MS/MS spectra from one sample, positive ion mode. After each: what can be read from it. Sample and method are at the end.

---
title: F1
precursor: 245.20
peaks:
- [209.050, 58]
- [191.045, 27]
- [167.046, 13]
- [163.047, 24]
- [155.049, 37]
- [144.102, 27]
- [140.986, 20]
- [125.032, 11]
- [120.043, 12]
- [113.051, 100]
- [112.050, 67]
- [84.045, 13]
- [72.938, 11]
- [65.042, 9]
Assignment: Reads as inorganic or metal-containing ion. This scan alone may not settle the call. Confidence 0.78. It comes off at 83 s.

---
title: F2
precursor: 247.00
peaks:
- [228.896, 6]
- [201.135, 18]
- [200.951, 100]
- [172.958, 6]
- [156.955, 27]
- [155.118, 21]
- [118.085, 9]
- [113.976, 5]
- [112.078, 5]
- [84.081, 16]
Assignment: Reads as inorganic or metal-containing ion. This scan alone may not settle the call. Confidence 0.78. It comes off at 83 s.

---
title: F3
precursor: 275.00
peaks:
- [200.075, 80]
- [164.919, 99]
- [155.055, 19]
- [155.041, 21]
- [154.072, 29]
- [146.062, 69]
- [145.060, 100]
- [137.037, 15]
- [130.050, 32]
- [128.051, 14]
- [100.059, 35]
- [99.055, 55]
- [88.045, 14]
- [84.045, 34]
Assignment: Reads as inorganic or metal-containing ion. This scan alone may not settle the call. Confidence 0.78. It comes off at 83 s.

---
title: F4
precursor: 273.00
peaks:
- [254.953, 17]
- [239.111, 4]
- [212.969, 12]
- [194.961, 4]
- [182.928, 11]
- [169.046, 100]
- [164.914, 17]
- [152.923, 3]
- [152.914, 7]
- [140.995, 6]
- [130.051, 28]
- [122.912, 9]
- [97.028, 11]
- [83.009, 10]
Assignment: Reads as inorganic or metal-containing ion. This scan alone may not settle the call. Confidence 0.78. It comes off at 83 s.

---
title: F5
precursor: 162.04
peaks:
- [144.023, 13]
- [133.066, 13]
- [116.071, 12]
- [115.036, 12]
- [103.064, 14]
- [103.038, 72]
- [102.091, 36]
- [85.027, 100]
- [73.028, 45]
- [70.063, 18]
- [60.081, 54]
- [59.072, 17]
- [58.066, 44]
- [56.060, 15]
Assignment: No confident match or formula. It comes off at 83 s.

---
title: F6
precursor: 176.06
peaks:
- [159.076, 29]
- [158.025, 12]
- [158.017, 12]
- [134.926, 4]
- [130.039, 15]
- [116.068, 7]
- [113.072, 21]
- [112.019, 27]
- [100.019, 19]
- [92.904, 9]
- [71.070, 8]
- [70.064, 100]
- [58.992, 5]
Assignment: Reads as inorganic or metal-containing ion. This scan alone may not settle the call. Confidence 0.78. It comes off at 83 s.

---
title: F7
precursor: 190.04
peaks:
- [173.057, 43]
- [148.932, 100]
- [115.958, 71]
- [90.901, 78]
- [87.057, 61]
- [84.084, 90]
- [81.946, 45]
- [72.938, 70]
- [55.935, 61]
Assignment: Reads as inorganic or metal-containing ion. This scan alone may not settle the call. Confidence 0.78. It comes off at 83 s.

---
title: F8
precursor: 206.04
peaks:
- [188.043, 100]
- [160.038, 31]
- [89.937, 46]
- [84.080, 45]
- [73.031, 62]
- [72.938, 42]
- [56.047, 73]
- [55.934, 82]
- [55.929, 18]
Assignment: Reads as inorganic or metal-containing ion. This scan alone may not settle the call. Confidence 0.78. It comes off at 84 s.

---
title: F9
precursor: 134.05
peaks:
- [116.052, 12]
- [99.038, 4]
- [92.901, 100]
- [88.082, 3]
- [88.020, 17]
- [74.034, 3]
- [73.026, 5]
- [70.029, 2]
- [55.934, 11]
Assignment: Reads as inorganic or metal-containing ion. This scan alone may not settle the call. Confidence 0.78. It comes off at 84 s.

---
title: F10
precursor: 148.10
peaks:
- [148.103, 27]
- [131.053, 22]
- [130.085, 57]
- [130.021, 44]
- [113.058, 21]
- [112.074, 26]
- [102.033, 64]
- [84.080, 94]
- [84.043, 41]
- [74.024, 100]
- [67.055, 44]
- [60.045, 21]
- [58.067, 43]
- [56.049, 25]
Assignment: Reads as inorganic or metal-containing ion. This scan alone may not settle the call. Confidence 0.78. It comes off at 84 s.

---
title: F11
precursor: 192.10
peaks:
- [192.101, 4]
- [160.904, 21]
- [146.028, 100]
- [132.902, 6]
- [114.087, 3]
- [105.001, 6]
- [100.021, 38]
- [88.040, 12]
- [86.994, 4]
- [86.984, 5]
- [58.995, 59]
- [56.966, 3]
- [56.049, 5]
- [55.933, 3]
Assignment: Reads as inorganic or metal-containing ion. This scan alone may not settle the call. Confidence 0.78. The spectrum may be mixed. It comes off at 84 s.

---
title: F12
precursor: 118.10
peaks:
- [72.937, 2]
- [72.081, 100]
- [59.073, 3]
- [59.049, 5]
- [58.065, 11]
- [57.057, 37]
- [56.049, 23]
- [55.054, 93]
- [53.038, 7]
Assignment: Low-mass fragments fit 59.049 C3H7O+. It comes off at 84 s.

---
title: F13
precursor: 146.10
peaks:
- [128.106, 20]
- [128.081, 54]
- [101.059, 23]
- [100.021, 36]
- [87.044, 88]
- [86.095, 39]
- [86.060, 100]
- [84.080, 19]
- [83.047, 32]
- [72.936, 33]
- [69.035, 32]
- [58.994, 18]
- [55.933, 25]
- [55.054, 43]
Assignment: Reads as inorganic or metal-containing ion. This scan alone may not settle the call. Confidence 0.78. It comes off at 84 s.

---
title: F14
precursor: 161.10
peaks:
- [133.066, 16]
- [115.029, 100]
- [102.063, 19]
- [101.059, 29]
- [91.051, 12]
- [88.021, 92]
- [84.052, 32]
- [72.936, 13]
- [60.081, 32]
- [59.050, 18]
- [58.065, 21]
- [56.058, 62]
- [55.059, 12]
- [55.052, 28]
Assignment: Reads as inorganic or metal-containing ion. This scan alone may not settle the call. Confidence 0.78. It comes off at 84 s.

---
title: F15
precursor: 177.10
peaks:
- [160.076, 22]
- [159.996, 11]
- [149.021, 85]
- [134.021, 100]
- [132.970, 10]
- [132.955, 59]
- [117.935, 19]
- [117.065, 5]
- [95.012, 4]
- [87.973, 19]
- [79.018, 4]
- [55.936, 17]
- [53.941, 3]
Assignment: Reads as inorganic or metal-containing ion. This scan alone may not settle the call. Confidence 0.78. The spectrum may be mixed. It comes off at 84 s.

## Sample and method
Organism: Mus musculus
Instrument: ABI Sciex 5600 TripleTOF
Preparation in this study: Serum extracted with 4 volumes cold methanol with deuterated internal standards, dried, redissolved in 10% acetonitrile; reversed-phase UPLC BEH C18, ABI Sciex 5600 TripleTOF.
Genotype: wild type
Treatment: none (chow diet)
Material: serum
This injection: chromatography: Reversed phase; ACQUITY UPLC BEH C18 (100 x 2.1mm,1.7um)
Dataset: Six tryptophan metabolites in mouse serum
